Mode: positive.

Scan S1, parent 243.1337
141.1024 (1.00) C7H13N2O+
225.1597 (0.91)
113.1066 (0.67) C6H13N2+
86.0956 (0.58) C5H12N+
152.1432 (0.56) C10H18N+ loss of CHNO4
84.0810 (0.56) C5H10N+
197.1641 (0.54)
112.0756 (0.33) C6H10NO+
84.0442 (0.31) C4H6NO+
85.0391 (0.20) C3H5N2O+
142.1046 (0.16)
114.0410 (0.13)
129.1021 (0.11) C6H13N2O+
169.0992 (0.10)
170.1035 (0.10)
113.0353 (0.09)
120.0786 (0.09)
226.1660 (0.09)
116.0698 (0.08) C5H10NO2+
130.1057 (0.08)
132.1020 (0.07) C6H14NO2+
114.1069 (0.07)
153.0624 (0.06)
168.1103 (0.06)
198.1708 (0.06)
180.1417 (0.05)
175.1241 (0.05)
95.0567 (0.05)
155.0803 (0.04) C7H11N2O2+ loss of C4H8O2
197.1355 (0.04)
101.1098 (0.04)
85.0836 (0.04)
152.1069 (0.04)
153.1423 (0.04)
103.0535 (0.03)
113.0814 (0.03)
ID: Ion C11H19N2O4+, likely [M+H]+ of C11H18N2O4; structure open. Class: Carboxylic acids and derivatives. Eluted at 1.4 min.

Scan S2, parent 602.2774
430.2249 (1.00)
171.0770 (0.83)
431.2294 (0.38)
147.0755 (0.27) C5H11N2O3+
260.1600 (0.25)
188.0997 (0.23)
143.0811 (0.19) C6H11N2O2+
456.2125 (0.17) C22H28N6O5+•
284.1663 (0.16) C7H22N7O5+
243.1294 (0.15) C6H19N4O6+
343.1262 (0.15) C15H21NO8+•
285.1584 (0.15) C17H21N2O2+
413.2025 (0.13)
84.0808 (0.12) C5H10N+
317.1863 (0.12) C18H25N2O3+
203.0992 (0.11)
327.1751 (0.10)
145.0612 (0.10) C5H9N2O3+
159.0816 (0.10)
230.0836 (0.10)
86.0583 (0.10)
240.1008 (0.10) C15H14NO2+
88.8934 (0.09)
474.3039 (0.09)
501.2498 (0.09)
428.2018 (0.09) C19H30N3O8+
534.0967 (0.09)
215.1035 (0.08) C10H11N6+
173.0893 (0.08)
565.0115 (0.08)
209.0888 (0.08)
86.0981 (0.08)
483.1761 (0.08)
127.0524 (0.08)
600.2928 (0.08)
152.0357 (0.08)
ID: Ion C24H40N7O11+, likely [M+H]+ of C24H39N7O11; structure open. A better scan would help confirm this. Eluted at 1.5 min.

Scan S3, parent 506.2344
216.1238 (1.00)
279.1357 (0.82) C19H19O2+
150.0924 (0.49)
225.1225 (0.39) C11H17N2O3+
130.0474 (0.32)
281.1453 (0.29)
309.1472 (0.27) C20H21O3+
422.1906 (0.18) C20H28N3O7+ loss of CH8O4
227.0990 (0.18)
116.0718 (0.17)
263.1451 (0.17)
307.1277 (0.17)
280.1418 (0.17)
198.1113 (0.16) C10H16NO3+
97.0271 (0.13)
155.0798 (0.13)
164.1131 (0.13)
187.1090 (0.13) C11H13N3+•
278.1019 (0.12) C14H16NO5+
282.1420 (0.12)
373.1527 (0.12) C20H23NO6+•
355.1469 (0.12)
451.2209 (0.12)
323.1187 (0.11)
147.0771 (0.11)
152.0557 (0.11) C4H10NO5+
85.0275 (0.11) C4H5O2+
180.0966 (0.11) C5H14N3O4+
201.1226 (0.11) C9H17N2O3+
213.0833 (0.11)
230.1400 (0.11) C14H18N2O+•
356.1548 (0.11) C13H26NO10+
504.3196 (0.11)
129.1028 (0.10) C6H13N2O+
171.0725 (0.10)
394.0951 (0.10)
ID: Tentative composition C21H36N3O11+. A better scan would help confirm this. Eluted at 1.4 min.

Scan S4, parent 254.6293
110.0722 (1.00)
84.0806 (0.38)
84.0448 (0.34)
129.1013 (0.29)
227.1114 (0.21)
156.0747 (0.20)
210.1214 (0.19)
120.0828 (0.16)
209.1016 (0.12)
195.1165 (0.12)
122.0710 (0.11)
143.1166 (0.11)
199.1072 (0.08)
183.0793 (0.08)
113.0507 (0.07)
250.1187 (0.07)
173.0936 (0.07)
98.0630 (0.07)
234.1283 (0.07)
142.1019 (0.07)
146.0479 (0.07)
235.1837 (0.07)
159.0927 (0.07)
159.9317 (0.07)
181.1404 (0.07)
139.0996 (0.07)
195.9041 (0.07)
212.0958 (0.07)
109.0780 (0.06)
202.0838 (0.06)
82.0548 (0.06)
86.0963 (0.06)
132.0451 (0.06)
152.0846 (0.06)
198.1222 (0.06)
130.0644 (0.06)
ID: Unassigned. Eluted at 1.4 min.

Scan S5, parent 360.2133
86.0961 (1.00) C5H12N+
189.0857 (0.52) C7H13N2O4+
185.1645 (0.44) C10H21N2O+
84.0805 (0.39) C5H10N+
185.0545 (0.31) C7H9N2O4+
143.1201 (0.25)
129.1016 (0.23) C6H13N2O+
102.0537 (0.22) C4H8NO2+
84.0438 (0.18) C4H6NO+
86.0597 (0.18) C4H8NO+
110.0725 (0.16)
148.0616 (0.15)
213.1571 (0.13)
222.1119 (0.12)
130.0506 (0.11)
301.1704 (0.10)
133.0582 (0.10)
247.1035 (0.10)
143.0809 (0.10) C6H11N2O2+
155.0820 (0.10) C7H11N2O2+
82.0662 (0.09)
159.0761 (0.09) C6H11N2O3+
169.0985 (0.09)
166.0864 (0.09) C9H12NO2+
190.0899 (0.09)
107.0485 (0.08) C7H7O+
184.0736 (0.08)
213.0865 (0.08) C9H13N2O4+
244.1255 (0.08)
250.1702 (0.08)
112.0862 (0.07) C5H10N3+
141.1024 (0.07) C7H13N2O+
240.1316 (0.07)
248.1311 (0.07)
297.1353 (0.07)
127.0879 (0.07)
ID: Ion C16H30N3O6+, likely [M+H]+ of C16H29N3O6; structure open. A better scan would help confirm this. Eluted at 1.5 min.
Ranked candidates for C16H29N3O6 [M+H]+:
0.16 Leu-Val-Glu, CC(C)CC(N)C(=O)NC(C(=O)NC(CCC(=O)O)C(=O)O)C(C)C
0.10 Ile-Val-Glu, CCC(C)C(N)C(=O)NC(C(=O)NC(CCC(=O)O)C(=O)O)C(C)C
0.04 Val-Ile-Glu, CCC(C)C(NC(=O)C(N)C(C)C)C(=O)NC(CCC(=O)O)C(=O)O
0.03 Ile-Glu-Val, CCC(C)C(N)C(=O)NC(CCC(=O)O)C(=O)NC(C(=O)O)C(C)C
0.67 other

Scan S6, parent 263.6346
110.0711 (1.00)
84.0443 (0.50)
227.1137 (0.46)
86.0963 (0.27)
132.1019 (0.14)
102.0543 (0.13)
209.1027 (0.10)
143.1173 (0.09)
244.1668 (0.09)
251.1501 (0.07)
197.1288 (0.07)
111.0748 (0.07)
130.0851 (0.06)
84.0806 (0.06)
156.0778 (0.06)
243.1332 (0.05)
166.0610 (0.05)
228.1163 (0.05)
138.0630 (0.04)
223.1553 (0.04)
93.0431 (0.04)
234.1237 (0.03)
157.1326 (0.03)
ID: No annotation. Eluted at 1.4 min.

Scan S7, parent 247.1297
86.0963 (1.00) C5H12N+
116.0698 (0.59) C5H10NO2+
132.1024 (0.36) C6H14NO2+
84.0806 (0.30) C5H10N+
87.1001 (0.19)
201.1206 (0.17)
112.0871 (0.14)
110.0722 (0.14)
154.0764 (0.13)
83.0591 (0.13)
122.0557 (0.11)
120.0607 (0.10)
141.0988 (0.10)
175.9754 (0.09)
84.9638 (0.09)
170.1353 (0.08)
218.0630 (0.08)
115.0526 (0.08)
104.0515 (0.08)
143.0884 (0.08)
136.0972 (0.08) C5H14NO3+
171.0773 (0.08)
86.0219 (0.07)
237.2210 (0.07)
155.1232 (0.07)
197.0991 (0.07)
109.0635 (0.07)
110.0947 (0.07)
111.0777 (0.07)
211.1226 (0.07)
223.1655 (0.07)
114.0481 (0.07)
130.1071 (0.07)
80.0515 (0.07)
202.1288 (0.07)
155.0840 (0.07)
ID: Tentative composition C10H19N2O5+. Class: Carboxylic acids and derivatives. Eluted at 1.5 min.
Ranked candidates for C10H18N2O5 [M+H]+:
0.04 aspartylleucine, CC(C)CC(NC(=O)C(N)CC(=O)O)C(=O)O
0.04 Asp-Ile, CCC(C)C(NC(=O)C(N)CC(=O)O)C(=O)O
0.04 beta-Aspartylleucine, CC(C)CC(NC(=O)CC(N)C(=O)O)C(=O)O
0.88 other

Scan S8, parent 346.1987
86.0965 (1.00) C5H12N+
116.0708 (0.67) C5H10NO2+
201.1226 (0.48) C9H17N2O3+
227.1031 (0.35) C10H15N2O4+
84.0444 (0.33) C4H6NO+
185.1658 (0.30)
229.1175 (0.29) C10H17N2O4+
129.1007 (0.28)
84.0797 (0.20) C5H10N+
110.0708 (0.19) C5H8N3+
175.1198 (0.19)
228.1050 (0.19)
120.0792 (0.17)
187.1079 (0.14) C8H15N2O3+
102.0568 (0.13)
170.0559 (0.12) C6H8N3O3+
169.1307 (0.11)
156.1017 (0.11) C8H14NO2+
213.1583 (0.10) C11H21N2O2+
117.0695 (0.09) C9H9+
143.1191 (0.09)
129.0663 (0.09) C5H9N2O2+
187.1414 (0.08)
209.0873 (0.08)
130.0831 (0.08)
202.1256 (0.08)
132.1014 (0.08) C6H14NO2+
245.1290 (0.08) C14H17N2O2+
184.0954 (0.08) C9H14NO3+
157.1360 (0.08)
114.0861 (0.07)
185.0960 (0.07) C13H13O+
141.1064 (0.07)
147.1096 (0.07)
281.2092 (0.07)
181.1137 (0.07)
ID: Ion C15H28N3O6+, likely [M+H]+ of C15H27N3O6; structure open. Eluted at 1.4 min.

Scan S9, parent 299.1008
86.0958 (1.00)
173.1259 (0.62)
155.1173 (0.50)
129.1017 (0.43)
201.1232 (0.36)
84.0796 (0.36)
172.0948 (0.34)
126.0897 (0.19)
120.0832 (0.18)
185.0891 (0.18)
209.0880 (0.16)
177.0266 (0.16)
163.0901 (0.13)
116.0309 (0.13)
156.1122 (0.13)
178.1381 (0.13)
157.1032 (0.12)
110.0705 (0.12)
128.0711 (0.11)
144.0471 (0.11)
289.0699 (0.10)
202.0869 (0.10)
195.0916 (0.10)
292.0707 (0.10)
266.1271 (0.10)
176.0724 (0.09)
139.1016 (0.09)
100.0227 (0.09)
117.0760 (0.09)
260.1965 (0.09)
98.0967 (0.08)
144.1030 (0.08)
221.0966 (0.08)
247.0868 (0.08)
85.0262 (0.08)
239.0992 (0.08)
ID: Losses from the precursor: H3PO4 to 201.1232. Small ions: 156.1122 C7H14N3O+, 128.0711 C6H10NO2+, 110.0705 C5H8N3+, 98.0967 C6H12N+, 86.0958 C5H12N+, 84.0796 C5H10N+. Eluted at 1.4 min.

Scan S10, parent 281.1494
136.0750 (1.00) C8H10NO+
129.1027 (0.72) C6H13N2O+
107.0491 (0.61) C7H7O+
84.0811 (0.60) C5H10N+
110.0710 (0.48)
191.0802 (0.43) C10H11N2O2+ loss of C4H10O2
165.0549 (0.42) C9H9O3+
86.0956 (0.40) C5H12N+
85.0384 (0.33) C3H5N2O+
129.0679 (0.30)
146.0598 (0.27) C9H8NO+
147.0417 (0.27)
176.1159 (0.23)
139.0873 (0.23)
83.0602 (0.22) C4H7N2+
132.9621 (0.21)
271.1646 (0.21)
159.0764 (0.21) C6H11N2O3+
182.0789 (0.21)
120.0775 (0.19)
197.1085 (0.19)
155.0825 (0.19)
186.9682 (0.18)
279.1314 (0.17)
116.0655 (0.16)
158.9632 (0.16)
256.1170 (0.15)
84.0450 (0.14) C4H6NO+
190.0585 (0.14)
185.0993 (0.14)
216.1437 (0.14)
119.0470 (0.13)
146.0277 (0.13)
156.0793 (0.13)
247.2003 (0.13)
137.0447 (0.13)
ID: Ion C14H21N2O4+, likely [M+H]+ of C14H20N2O4; structure open. A better scan would help confirm this. Eluted at 1.3 min.
Ranked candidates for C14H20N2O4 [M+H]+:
0.04 CCCC(N)C(=O)NC(Cc1ccc(O)cc1)C(=O)O
0.04 Val-Tyr, CC(C)C(N)C(=O)NC(Cc1ccc(O)cc1)C(=O)O
0.03 CCCC(NC(=O)C(N)Cc1ccc(O)cc1)C(=O)O (in silico)
0.89 other

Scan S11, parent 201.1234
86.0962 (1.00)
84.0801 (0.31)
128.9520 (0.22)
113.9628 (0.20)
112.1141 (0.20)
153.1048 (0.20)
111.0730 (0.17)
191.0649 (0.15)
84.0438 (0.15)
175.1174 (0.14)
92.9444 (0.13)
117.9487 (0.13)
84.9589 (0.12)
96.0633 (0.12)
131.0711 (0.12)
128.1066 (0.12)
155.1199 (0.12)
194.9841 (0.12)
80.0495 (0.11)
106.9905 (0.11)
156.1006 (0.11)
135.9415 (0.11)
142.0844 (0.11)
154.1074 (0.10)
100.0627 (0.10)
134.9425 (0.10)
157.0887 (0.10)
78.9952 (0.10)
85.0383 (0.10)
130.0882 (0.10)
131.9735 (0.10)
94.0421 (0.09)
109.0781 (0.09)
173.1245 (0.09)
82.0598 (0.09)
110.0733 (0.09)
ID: Composition C9H17N2O3+; not identified further. Much of the strong signal is not assigned to this ion. Eluted at 1.4 min.

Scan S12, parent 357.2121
86.0960 (1.00) C5H12N+
129.1015 (0.91) C6H13N2O+
84.0800 (0.49) C5H10N+
148.0594 (0.38) C5H10NO4+
147.0771 (0.35)
130.0491 (0.24) C5H8NO3+
84.0445 (0.23) C4H6NO+
185.1616 (0.16)
240.1346 (0.16) C11H18N3O3+
244.1284 (0.16) C10H18N3O4+
258.1449 (0.14) C11H20N3O4+ loss of C5H9NO
247.1239 (0.13)
147.1151 (0.11)
189.0897 (0.10) C12H13O2+
87.0568 (0.09)
141.0988 (0.09)
86.0612 (0.09)
195.1131 (0.08) C10H15N2O2+
229.1525 (0.08)
250.1135 (0.08)
167.1133 (0.08) C4H15N4O3+
136.0768 (0.08)
187.1083 (0.07) C8H15N2O3+
110.0695 (0.07)
173.0995 (0.07)
227.1001 (0.07)
169.1022 (0.07)
136.0530 (0.07)
209.0992 (0.07)
126.0512 (0.07)
197.1235 (0.07) C5H17N4O4+
227.1208 (0.07)
130.0906 (0.06)
246.1917 (0.06)
212.0607 (0.06)
211.1160 (0.06)
ID: Tentatively Ile-Pro-Gln, CCC(C)C(N)C(=O)N1CCCC1C(=O)NC(CCC(N)=O)C(=O)O or a related isomer (C16H28N4O5, [M+H]+). A better scan would help confirm this. Eluted at 1.5 min.
Ranked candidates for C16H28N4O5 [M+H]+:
0.31 Ile-Pro-Gln, CCC(C)C(N)C(=O)N1CCCC1C(=O)NC(CCC(N)=O)C(=O)O
0.16 Leu-Pro-Gln, CC(C)CC(N)C(=O)N1CCCC1C(=O)NC(CCC(N)=O)C(=O)O
0.53 other

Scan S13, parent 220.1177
120.0797 (1.00) C8H10N+
86.0962 (0.35) C5H12N+
103.0531 (0.30) C8H7+
110.0708 (0.25)
142.0890 (0.10)
93.0678 (0.10)
98.0229 (0.09) C4H4NO2+
90.0544 (0.09) C3H8NO2+
91.0542 (0.09) C7H7+
115.0070 (0.07)
158.0555 (0.07)
175.1188 (0.07)
84.0810 (0.07) C5H10N+
112.0862 (0.07)
202.1025 (0.07)
166.0625 (0.07)
124.0757 (0.07) C7H10NO+ loss of C2H8O4
176.0220 (0.07)
173.1260 (0.06)
94.0620 (0.06)
183.1569 (0.06)
97.0004 (0.05)
108.9925 (0.05)
115.0895 (0.05)
138.0584 (0.05)
147.0907 (0.05)
111.0744 (0.05)
192.0742 (0.05)
113.0582 (0.05)
158.0078 (0.05)
183.0420 (0.05)
82.0614 (0.04)
112.0345 (0.04)
136.9297 (0.04)
84.0427 (0.04)
87.0987 (0.04)
ID: Tentative composition C9H18NO5+. Eluted at 1.4 min.

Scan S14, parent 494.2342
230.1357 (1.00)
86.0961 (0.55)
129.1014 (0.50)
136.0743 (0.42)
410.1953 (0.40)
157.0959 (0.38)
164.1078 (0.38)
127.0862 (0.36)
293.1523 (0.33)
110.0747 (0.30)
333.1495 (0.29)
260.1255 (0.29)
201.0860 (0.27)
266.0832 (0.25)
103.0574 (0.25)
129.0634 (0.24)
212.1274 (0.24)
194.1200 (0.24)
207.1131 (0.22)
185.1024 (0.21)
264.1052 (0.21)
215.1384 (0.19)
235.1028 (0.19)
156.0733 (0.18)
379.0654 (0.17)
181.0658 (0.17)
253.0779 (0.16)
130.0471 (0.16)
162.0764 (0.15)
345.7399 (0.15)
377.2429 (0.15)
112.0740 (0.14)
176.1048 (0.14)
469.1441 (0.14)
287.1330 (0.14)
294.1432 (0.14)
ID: Tentative composition C20H36N3O11+. A better scan would help confirm this. Eluted at 1.5 min.

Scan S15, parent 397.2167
110.0718 (1.00) C5H8N3+
127.0868 (0.58) C6H11N2O+
227.1115 (0.43)
84.0806 (0.32) C5H10N+
129.1023 (0.30) C6H13N2O+
233.1421 (0.28)
86.0940 (0.27)
137.0451 (0.27) C5H5N4O+
290.1576 (0.26)
210.1155 (0.25) C14H14N2+•
241.1355 (0.24)
120.0790 (0.23)
143.1139 (0.22)
249.1000 (0.21)
355.1978 (0.21) C16H27N4O5+ loss of CH2N2
209.0995 (0.21)
235.1086 (0.19) C15H13N3+•
95.0600 (0.19) C5H7N2+
218.0666 (0.19) C9H8N5O2+
221.0940 (0.18) C14H11N3+•
181.1100 (0.17) C10H15NO2+•
282.0687 (0.17)
308.1721 (0.17)
192.1160 (0.16)
234.1218 (0.16)
311.1642 (0.16)
379.2276 (0.16)
379.6815 (0.16)
111.0765 (0.15)
293.1427 (0.15)
211.1439 (0.15) C11H19N2O2+
287.1300 (0.14)
189.0943 (0.14)
84.0432 (0.14)
335.0410 (0.13)
355.1406 (0.13)
ID: Tentative composition C17H29N6O5+. A better scan would help confirm this. Eluted at 1.5 min.

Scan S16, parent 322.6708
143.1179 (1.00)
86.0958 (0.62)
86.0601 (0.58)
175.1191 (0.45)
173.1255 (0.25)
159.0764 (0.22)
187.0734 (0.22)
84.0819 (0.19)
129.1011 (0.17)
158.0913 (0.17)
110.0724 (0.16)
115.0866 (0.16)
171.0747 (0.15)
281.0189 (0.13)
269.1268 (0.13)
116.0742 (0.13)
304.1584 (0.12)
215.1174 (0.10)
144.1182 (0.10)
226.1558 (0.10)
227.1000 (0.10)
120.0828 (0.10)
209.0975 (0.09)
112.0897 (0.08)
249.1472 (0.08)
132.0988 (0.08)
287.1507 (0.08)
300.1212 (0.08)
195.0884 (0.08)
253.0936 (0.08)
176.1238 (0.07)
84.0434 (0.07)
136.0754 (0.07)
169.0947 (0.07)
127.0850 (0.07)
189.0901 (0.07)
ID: Small ions: 115.0866 C5H11N2O+, 86.0958 C5H12N+, 86.0601 C4H8NO+, 84.0434 C4H6NO+. Eluted at 1.4 min.

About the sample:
MS platform: maXis
This injection: run type: medium control; strain: Bacteroides sp. 9_1_42FAA; extract: methanol; method: polar C18 reverse phase, positive ESI, maXis Q-ToF; time: 72 h anaerobic incubation; medium: reinforced clostridial medium with bile salts
Data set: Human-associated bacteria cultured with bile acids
